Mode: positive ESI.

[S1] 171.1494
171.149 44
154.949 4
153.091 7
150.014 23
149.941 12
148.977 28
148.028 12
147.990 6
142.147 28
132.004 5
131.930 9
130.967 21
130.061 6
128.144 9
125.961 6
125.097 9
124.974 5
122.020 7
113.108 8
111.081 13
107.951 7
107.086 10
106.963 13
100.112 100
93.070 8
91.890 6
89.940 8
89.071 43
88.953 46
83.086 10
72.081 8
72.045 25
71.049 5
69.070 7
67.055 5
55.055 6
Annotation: Fragment formulas: 111.081 C7H11O+, 100.112 C6H14N+, 89.071 C3H9N2O+, 72.045 C3H6NO+. Likely formula C9H18N2O ([M+H]+, ion C9H19N2O+). (p = 0.86). Retention time: 4.0 min.
Ranked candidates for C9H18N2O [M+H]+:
3-Cyclohexyl-1,1-dimethylurea, CN(C)C(=O)NC1CCCCC1, p=0.31
1-Cyclohexyl-3-ethylurea, CCNC(=O)NC1CCCCC1, p=0.04
other, p=0.65

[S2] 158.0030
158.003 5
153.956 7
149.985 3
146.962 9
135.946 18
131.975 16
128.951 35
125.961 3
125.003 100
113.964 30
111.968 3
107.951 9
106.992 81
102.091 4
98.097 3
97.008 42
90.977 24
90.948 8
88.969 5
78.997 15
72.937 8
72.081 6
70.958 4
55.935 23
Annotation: Likely inorganic or metal-containing ion. A better scan would help confirm this. (p = 0.78). Retention time: 4.0 min.

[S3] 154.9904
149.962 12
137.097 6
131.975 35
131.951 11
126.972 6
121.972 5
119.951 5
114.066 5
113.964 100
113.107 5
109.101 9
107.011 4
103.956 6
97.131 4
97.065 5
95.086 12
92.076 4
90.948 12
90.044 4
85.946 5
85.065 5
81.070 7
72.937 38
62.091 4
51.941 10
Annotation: Likely inorganic or metal-containing ion. (p = 0.80). Retention time: 4.0 min.

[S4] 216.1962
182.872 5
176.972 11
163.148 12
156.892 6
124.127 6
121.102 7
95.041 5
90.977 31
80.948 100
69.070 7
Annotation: Ion formula C12H26NO2+; adduct and structure open. A better scan would help confirm this. Much of the strong signal is not assigned to this ion. Retention time: 3.6 min.

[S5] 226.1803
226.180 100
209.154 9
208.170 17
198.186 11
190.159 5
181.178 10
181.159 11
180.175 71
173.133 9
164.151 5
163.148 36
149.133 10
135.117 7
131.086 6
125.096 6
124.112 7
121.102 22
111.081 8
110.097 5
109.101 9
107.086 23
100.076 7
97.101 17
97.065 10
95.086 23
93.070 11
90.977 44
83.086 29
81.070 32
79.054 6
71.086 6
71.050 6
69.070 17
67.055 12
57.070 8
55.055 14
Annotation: Precursor loses H2O to 208.170, CO to 198.186, CH3NO to 181.159, CH2O2 to 180.175. Ion formula probably C13H24NO2+. (p = 0.88). Retention time: 3.8 min.

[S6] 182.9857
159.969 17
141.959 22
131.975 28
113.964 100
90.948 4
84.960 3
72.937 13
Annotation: Likely inorganic or metal-containing ion. (p = 0.80). Retention time: 3.8 min.

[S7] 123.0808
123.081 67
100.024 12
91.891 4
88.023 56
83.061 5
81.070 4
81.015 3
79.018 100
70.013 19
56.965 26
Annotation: Peaks explained: 81.070 C6H9+, 79.018 C5H3O+. Likely formula C8H10O ([M+H]+, ion C8H11O+). Retention time: 3.6 min.

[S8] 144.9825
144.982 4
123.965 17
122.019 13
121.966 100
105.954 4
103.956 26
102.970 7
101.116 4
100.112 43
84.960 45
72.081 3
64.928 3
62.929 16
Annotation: Likely inorganic or metal-containing ion. (p = 0.80). Retention time: 4.0 min.

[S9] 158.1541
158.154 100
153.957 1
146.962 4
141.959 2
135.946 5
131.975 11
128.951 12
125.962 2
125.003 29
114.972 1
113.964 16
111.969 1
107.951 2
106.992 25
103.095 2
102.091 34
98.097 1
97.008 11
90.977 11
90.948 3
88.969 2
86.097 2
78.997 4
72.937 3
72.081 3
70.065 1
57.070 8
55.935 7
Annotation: Precursor loses C4H8 to 102.091. Peaks explained: 102.091 C5H12NO+, 57.070 C4H9+. Ion formula C9H20NO+; adduct and structure open. Retention time: 4.1 min.

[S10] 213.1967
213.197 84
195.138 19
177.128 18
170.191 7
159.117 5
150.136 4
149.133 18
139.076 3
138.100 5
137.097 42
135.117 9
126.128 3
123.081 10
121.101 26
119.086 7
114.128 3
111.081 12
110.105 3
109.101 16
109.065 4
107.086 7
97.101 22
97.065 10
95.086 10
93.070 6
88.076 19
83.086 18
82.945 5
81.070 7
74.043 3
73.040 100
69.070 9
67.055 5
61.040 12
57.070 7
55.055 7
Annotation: Assigned ions: 121.101 C9H13+, 97.101 C7H13+, 88.076 C4H10NO+, 73.040 C2H5N2O+. Likely formula C12H24N2O ([M+H]+, ion C12H25N2O+). (p = 0.84). Retention time: 3.6 min.

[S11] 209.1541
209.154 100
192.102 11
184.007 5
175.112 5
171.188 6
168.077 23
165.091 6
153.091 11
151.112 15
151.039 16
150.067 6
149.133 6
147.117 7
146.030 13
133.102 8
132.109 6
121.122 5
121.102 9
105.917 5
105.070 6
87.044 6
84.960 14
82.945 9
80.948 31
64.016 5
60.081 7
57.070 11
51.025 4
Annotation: Precursor loses C4H8 to 153.091, C2H4O2 to 149.133. Ion formula C13H21O2+; adduct and structure open. A better scan would help confirm this. Retention time: 3.7 min.

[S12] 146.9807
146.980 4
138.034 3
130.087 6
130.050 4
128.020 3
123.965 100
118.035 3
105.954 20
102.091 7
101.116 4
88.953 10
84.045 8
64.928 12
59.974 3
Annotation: Likely inorganic or metal-containing ion. (p = 0.80). Retention time: 3.9 min.

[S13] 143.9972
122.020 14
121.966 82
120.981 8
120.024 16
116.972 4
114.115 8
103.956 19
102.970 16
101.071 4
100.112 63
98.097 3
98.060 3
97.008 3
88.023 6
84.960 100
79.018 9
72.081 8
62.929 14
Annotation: Small ions: 79.018 C5H3O+. No confident formula. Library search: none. Retention time: 3.9 min.

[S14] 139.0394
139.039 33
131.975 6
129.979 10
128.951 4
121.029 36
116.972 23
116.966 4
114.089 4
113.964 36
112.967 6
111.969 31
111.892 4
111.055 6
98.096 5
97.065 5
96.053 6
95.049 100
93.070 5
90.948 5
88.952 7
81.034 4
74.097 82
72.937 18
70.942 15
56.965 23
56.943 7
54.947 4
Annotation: Precursor loses H2O to 121.029, CO2 to 95.049. Main product ions: 121.029 C7H5O2+, 95.049 C6H7O+. Likely formula C7H6O3 ([M+H]+, ion C7H7O3+). Retention time: 4.0 min.

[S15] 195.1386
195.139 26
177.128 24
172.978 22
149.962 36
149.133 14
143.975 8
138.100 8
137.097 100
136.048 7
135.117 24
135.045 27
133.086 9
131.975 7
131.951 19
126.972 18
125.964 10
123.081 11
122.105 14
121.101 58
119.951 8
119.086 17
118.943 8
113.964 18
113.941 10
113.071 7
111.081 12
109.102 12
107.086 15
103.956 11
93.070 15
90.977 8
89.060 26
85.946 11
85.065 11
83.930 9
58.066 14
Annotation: Precursor loses H2O to 177.128, CH2O2 to 149.133, C2H4O2 to 135.117. Fragment formulas: 177.128 C12H17O+, 137.097 C9H13O+, 135.117 C10H15+, 121.101 C9H13+. Likely formula C12H18O2 ([M+H]+, ion C12H19O2+). (p = 0.82). Retention time: 3.6 min.

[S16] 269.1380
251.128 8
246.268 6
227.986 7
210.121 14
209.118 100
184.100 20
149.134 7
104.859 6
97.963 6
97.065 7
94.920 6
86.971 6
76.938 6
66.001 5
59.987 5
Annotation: Precursor loses C2H4O2 to 209.118. Fragments: 251.128 C14H19O4+, 209.118 C12H17O3+, 149.134 C11H17+, 97.065 C6H9O+. Likely formula C14H20O5 ([M+H]+, ion C14H21O5+). (p = 0.72). Retention time: 3.9 min.
Ranked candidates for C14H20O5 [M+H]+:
CCCCCc1oc(CCC(=O)O)c(C(=O)O)c1C, p=0.51
other, p=0.49
